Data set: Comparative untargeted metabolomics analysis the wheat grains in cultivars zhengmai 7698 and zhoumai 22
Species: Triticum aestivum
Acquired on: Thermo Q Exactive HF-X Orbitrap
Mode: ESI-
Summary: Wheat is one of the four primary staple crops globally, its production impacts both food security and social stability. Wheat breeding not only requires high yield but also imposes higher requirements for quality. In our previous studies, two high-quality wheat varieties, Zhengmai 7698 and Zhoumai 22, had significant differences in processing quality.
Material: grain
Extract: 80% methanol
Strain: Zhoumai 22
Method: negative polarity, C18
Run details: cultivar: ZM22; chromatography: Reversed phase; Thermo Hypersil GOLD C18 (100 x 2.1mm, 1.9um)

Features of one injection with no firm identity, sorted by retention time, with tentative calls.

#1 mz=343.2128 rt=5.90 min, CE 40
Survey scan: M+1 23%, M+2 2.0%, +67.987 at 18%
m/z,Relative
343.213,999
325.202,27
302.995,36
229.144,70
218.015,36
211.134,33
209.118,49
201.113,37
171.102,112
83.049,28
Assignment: Possibly a dimer of the ion at 171.102. Formula: undetermined. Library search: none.

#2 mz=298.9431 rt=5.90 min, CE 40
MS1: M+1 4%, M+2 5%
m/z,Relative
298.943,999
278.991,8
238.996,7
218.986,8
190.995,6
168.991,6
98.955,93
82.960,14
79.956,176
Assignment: Likely inorganic or metal-containing ion.

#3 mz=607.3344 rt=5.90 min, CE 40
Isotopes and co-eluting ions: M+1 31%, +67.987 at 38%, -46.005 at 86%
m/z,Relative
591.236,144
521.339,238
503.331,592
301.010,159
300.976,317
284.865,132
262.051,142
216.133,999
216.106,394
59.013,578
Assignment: Ion formula C29H51O13-; adduct and structure open. Another ion of the same compound would help confirm this. Much of the strong signal is not assigned to this ion.

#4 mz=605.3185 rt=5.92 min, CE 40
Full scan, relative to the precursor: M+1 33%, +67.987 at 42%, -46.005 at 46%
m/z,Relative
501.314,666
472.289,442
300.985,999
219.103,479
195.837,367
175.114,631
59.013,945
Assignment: Ion formula probably C29H49O13-. Another ion of the same compound would help confirm this.

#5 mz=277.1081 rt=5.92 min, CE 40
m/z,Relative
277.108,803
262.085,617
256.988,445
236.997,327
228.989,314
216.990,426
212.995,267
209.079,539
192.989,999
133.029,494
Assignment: Likely formula C15H18O5 ([M-H]-, ion C15H17O5-). Much of the strong signal is not assigned to this ion. The spectrum may be mixed.

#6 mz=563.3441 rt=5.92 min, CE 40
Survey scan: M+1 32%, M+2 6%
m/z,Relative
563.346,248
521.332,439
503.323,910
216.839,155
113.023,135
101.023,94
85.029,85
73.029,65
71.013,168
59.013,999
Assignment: Ion formula probably C28H51O11-. Another ion of the same compound would help confirm this.

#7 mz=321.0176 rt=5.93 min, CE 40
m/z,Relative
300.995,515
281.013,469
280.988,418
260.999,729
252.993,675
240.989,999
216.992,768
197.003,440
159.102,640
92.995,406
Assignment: Formula: undetermined. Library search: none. The spectrum may be mixed.

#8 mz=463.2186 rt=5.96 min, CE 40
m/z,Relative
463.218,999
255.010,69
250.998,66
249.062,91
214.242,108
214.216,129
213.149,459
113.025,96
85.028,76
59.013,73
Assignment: Ion formula C21H35O11-; adduct and structure open. The spectrum may be mixed.

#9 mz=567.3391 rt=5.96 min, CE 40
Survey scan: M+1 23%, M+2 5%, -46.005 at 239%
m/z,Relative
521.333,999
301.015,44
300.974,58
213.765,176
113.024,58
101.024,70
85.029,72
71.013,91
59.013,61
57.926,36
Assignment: Ion formula probably C27H51O12-. This scan alone may not settle the call.

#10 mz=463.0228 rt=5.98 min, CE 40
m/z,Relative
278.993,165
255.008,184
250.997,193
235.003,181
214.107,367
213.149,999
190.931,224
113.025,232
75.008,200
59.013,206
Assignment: Formula: undetermined. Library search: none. The spectrum may be mixed.

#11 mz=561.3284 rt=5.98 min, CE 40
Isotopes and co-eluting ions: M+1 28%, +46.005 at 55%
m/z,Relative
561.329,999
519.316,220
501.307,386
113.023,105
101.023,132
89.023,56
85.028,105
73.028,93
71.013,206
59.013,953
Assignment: Mass differences fit C2H2O to 519.316. Formula: undetermined. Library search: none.

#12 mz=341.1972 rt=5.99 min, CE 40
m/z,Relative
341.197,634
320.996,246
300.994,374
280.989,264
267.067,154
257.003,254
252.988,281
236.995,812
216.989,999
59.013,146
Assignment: Formula: undetermined. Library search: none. The spectrum may be mixed.

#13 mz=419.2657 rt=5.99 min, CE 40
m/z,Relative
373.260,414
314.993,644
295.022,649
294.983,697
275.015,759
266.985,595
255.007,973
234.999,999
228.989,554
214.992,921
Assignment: Ion formula probably C21H39O8-. Another ion of the same compound would help confirm this. Much of the strong signal is not assigned to this ion. The spectrum may be mixed.

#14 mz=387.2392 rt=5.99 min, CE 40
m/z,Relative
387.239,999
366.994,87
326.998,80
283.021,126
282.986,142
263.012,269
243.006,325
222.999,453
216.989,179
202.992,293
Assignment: Ion formula probably C20H35O7-. Much of the strong signal is not assigned to this ion. The spectrum may be mixed.

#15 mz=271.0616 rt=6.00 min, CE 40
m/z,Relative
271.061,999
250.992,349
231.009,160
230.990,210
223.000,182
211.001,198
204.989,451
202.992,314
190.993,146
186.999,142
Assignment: Formula: undetermined. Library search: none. The spectrum may be mixed.

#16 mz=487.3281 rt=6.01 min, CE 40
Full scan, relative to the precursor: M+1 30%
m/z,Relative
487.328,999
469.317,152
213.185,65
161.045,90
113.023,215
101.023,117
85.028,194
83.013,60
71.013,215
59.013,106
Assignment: Formula: undetermined. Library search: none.

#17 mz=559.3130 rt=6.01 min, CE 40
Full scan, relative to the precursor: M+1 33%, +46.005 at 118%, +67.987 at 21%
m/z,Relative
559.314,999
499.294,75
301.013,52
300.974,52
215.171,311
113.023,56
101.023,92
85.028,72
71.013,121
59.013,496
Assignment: Formula: undetermined. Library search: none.

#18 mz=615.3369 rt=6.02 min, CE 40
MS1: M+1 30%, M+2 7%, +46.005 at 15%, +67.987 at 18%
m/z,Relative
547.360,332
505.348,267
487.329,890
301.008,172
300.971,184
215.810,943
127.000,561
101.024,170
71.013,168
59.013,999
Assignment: Formula: undetermined. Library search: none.

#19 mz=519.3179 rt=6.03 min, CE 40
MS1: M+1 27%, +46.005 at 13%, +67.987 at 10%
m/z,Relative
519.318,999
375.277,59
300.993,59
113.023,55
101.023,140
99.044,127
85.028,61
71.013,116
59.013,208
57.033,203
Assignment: Formula: undetermined. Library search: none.

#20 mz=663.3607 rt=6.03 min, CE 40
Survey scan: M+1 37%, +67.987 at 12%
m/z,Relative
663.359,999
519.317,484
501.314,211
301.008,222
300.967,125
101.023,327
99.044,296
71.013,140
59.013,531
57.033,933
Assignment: Formula: undetermined. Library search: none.

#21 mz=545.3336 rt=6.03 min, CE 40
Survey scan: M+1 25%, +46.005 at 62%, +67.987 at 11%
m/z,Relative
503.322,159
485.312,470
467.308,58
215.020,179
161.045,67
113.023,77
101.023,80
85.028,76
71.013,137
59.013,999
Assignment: Ion formula probably C28H49O10-. Another ion of the same compound would help confirm this.
Assigned peaks: 59.013 C2H3O2-; 71.013 C3H3O2-; 85.028 C4H5O2-; 101.023 C4H5O3-; 113.023 C5H5O3-; 161.045 C6H9O5-

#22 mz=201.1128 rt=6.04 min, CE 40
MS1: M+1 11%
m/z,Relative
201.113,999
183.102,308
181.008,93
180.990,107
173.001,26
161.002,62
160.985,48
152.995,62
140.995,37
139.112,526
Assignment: Ion formula probably C10H17O4-. This spectrum alone may not be enough to confirm it.
Chance of each structure for C10H18O4 [M-H]-: 0.21 Sebacic acid, O=C(O)CCCCCCCCC(=O)O; 0.05 3,4-dimethyloctanedioic acid, CC(CCCC(=O)O)C(C)CC(=O)O; 0.74 other
Assigned peaks: 139.112 C9H15O- (loss of CH2O3); 183.102 C10H15O3- (loss of H2O); 201.113 C10H17O4- precursor

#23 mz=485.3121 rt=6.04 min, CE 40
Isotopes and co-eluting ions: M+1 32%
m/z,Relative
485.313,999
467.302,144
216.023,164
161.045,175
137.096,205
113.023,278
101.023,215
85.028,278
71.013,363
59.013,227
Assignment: Formula: undetermined. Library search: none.

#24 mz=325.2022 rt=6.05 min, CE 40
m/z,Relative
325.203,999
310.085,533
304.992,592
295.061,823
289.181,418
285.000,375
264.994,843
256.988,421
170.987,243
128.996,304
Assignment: Formula: undetermined. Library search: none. The spectrum may be mixed.

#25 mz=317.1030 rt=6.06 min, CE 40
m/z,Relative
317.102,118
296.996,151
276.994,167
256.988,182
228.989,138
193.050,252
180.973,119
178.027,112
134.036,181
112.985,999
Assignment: Ion formula probably C17H17O6-. Much of the strong signal is not assigned to this ion. The spectrum may be mixed.

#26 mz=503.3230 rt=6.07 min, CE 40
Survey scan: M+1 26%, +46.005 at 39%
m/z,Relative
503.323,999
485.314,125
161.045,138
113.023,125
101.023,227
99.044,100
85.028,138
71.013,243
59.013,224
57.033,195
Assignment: Formula candidates: C27H43N4O5- (score 0.18, explains 73%). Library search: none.

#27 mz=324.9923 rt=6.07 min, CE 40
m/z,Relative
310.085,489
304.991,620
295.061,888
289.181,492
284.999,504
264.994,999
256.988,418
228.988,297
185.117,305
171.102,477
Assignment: Formula: undetermined. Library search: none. The spectrum may be mixed.

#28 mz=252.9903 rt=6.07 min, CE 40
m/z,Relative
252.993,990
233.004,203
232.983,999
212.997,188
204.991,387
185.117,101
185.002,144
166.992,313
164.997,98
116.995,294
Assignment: Probably not a sample metabolite as such: copper adduct ion, CuC9H11O3Na-. The spectrum may be mixed.

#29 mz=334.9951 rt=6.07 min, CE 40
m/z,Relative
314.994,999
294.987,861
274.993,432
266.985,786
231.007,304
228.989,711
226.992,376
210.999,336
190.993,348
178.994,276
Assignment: Formula: undetermined. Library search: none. The spectrum may be mixed.

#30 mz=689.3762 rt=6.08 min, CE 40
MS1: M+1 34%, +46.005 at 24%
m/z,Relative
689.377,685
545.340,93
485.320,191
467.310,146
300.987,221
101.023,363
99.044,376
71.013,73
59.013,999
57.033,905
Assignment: Formula: undetermined. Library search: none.

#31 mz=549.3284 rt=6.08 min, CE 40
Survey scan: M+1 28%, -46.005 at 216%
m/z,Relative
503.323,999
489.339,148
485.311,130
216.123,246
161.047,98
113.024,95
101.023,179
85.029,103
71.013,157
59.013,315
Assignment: Ion formula C27H49O11-; adduct and structure open. Another ion of the same compound would help confirm this.

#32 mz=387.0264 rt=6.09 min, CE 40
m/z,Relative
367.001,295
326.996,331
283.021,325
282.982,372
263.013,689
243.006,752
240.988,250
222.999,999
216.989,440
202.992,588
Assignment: Likely metal adduct ion. The spectrum may be mixed.

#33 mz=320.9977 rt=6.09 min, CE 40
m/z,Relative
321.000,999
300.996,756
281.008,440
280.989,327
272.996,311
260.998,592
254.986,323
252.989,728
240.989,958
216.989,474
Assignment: Likely metal adduct ion. This scan alone may not settle the call. The spectrum may be mixed.

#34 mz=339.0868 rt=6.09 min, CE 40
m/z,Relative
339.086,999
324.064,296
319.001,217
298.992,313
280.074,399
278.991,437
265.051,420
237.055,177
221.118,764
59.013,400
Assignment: Ion formula probably C19H15O6-. The spectrum may be mixed.
